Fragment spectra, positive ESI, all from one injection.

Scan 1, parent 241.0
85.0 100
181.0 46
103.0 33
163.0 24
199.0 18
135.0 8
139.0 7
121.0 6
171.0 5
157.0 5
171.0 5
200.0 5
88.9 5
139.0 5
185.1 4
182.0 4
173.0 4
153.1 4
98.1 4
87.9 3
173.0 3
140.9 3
Likely inorganic or metal-containing ion. Estimated probability 0.80. RT = 168 s

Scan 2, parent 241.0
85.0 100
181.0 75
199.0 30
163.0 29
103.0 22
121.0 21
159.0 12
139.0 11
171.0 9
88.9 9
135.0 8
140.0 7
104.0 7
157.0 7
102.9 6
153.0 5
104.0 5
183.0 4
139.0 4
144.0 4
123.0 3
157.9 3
Likely inorganic or metal-containing ion. This scan alone may not settle the call. Estimated probability 0.74. RT = 170 s

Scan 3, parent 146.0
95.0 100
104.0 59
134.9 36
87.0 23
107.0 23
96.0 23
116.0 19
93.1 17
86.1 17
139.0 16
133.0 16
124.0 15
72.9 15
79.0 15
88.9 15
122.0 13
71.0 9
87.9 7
Likely inorganic or metal-containing ion. This scan alone may not settle the call. Estimated probability 0.67. RT = 153 s

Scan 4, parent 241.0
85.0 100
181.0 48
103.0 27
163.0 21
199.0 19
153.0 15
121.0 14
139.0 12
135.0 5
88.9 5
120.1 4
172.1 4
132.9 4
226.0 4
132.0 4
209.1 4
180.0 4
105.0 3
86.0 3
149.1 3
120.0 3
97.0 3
Likely inorganic or metal-containing ion. Estimated probability 0.80. RT = 141 s

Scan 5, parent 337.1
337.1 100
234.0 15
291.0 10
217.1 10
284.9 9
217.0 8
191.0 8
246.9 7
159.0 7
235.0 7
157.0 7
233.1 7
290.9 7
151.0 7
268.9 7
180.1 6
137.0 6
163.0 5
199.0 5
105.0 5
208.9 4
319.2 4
The ion is C18H18NaO5+. This ion alone may not settle the call. RT = 129 s

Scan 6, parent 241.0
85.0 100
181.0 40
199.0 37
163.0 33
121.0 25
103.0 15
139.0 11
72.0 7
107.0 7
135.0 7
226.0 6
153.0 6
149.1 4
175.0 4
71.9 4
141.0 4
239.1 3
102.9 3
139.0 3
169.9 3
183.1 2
Likely inorganic or metal-containing ion. Estimated probability 0.80. RT = 126 s

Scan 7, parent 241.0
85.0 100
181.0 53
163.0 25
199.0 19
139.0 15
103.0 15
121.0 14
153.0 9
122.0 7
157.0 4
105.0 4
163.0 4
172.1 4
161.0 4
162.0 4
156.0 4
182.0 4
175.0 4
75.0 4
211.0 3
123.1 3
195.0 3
Likely inorganic or metal-containing ion. This scan alone may not settle the call. Estimated probability 0.74. RT = 169 s

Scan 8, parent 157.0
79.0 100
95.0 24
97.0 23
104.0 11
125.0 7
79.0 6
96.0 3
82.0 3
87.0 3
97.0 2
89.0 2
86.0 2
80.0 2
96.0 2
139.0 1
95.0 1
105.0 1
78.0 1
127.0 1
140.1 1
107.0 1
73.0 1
The ion is C4H13O2S2+. This scan alone may not settle the call. Estimated probability 0.92. RT = 126 s

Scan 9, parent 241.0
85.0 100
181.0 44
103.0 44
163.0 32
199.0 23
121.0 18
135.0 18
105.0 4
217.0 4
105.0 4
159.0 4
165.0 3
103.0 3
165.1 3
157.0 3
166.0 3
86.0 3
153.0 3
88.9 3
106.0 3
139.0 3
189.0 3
Likely inorganic or metal-containing ion. Estimated probability 0.80. RT = 140 s

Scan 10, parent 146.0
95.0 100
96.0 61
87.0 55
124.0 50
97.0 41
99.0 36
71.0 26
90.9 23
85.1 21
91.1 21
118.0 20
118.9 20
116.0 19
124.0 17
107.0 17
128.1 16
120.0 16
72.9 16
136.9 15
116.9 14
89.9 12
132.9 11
Likely inorganic or metal-containing ion. This scan alone may not settle the call. Estimated probability 0.64. RT = 161 s

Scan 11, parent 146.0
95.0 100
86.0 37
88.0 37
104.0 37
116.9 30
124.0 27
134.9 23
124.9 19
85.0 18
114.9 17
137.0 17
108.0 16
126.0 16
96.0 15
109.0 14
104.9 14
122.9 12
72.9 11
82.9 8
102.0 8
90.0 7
Likely inorganic or metal-containing ion. This scan alone may not settle the call. Estimated probability 0.70. RT = 178 s

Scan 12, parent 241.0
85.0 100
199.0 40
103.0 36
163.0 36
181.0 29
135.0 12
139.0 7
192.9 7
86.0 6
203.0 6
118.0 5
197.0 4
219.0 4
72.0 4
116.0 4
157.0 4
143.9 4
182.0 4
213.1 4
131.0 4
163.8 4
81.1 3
Likely inorganic or metal-containing ion. This scan alone may not settle the call. Estimated probability 0.77. RT = 125 s

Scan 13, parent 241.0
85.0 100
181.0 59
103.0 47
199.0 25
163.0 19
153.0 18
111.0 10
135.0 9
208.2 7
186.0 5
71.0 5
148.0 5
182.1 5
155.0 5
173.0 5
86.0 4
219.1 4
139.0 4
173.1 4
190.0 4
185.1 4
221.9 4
Likely inorganic or metal-containing ion. This scan alone may not settle the call. Estimated probability 0.74. RT = 139 s

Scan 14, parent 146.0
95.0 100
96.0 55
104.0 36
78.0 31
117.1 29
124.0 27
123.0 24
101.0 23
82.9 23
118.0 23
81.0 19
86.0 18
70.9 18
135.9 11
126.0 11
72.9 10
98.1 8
Likely inorganic or metal-containing ion. This scan alone may not settle the call. Estimated probability 0.62. RT = 174 s

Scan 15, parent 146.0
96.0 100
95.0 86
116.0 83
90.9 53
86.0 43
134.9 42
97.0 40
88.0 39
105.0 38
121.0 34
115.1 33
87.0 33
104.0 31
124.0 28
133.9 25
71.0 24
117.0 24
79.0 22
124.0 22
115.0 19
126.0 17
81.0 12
Likely inorganic or metal-containing ion. This scan alone may not settle the call. Estimated probability 0.68. RT = 174 s

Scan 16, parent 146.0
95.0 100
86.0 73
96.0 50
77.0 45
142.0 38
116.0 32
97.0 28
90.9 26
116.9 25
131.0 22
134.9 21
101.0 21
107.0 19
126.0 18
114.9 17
Likely inorganic or metal-containing ion. This scan alone may not settle the call. Estimated probability 0.68. RT = 193 s

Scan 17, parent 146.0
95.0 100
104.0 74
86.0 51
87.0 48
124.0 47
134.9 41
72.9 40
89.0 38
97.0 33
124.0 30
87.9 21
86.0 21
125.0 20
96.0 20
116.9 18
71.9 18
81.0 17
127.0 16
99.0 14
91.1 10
Likely inorganic or metal-containing ion. This scan alone may not settle the call. Estimated probability 0.59. RT = 193 s

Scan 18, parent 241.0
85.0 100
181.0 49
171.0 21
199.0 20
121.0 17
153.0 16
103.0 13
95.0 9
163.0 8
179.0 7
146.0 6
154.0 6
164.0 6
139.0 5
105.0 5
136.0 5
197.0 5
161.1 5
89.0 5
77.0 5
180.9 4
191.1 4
Likely inorganic or metal-containing ion. Estimated probability 0.80. RT = 105 s

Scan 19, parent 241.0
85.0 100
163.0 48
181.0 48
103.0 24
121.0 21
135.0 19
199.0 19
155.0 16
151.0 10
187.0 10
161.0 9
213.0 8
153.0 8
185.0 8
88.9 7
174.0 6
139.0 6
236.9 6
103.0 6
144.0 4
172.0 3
Likely inorganic or metal-containing ion. Estimated probability 0.80. RT = 114 s

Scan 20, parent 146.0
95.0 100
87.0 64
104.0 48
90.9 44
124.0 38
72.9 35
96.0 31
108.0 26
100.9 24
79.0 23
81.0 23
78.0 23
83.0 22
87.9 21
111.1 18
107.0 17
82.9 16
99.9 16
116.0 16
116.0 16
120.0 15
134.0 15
Likely inorganic or metal-containing ion. This scan alone may not settle the call. Estimated probability 0.70. RT = 159 s

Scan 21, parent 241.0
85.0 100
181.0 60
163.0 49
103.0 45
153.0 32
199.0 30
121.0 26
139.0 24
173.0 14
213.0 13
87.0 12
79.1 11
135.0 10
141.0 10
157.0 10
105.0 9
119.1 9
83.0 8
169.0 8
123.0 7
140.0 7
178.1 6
Likely inorganic or metal-containing ion. This scan alone may not settle the call. Estimated probability 0.78. RT = 110 s

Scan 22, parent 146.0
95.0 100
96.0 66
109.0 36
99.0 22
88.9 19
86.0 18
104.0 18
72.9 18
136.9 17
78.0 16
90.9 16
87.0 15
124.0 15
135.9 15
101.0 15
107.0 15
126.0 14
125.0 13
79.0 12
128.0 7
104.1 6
Likely inorganic or metal-containing ion. This scan alone may not settle the call. Estimated probability 0.70. RT = 177 s

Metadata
Acquired on: Maxis II HD Bruker q-TOF
Sample metadata: run type: blank
Project: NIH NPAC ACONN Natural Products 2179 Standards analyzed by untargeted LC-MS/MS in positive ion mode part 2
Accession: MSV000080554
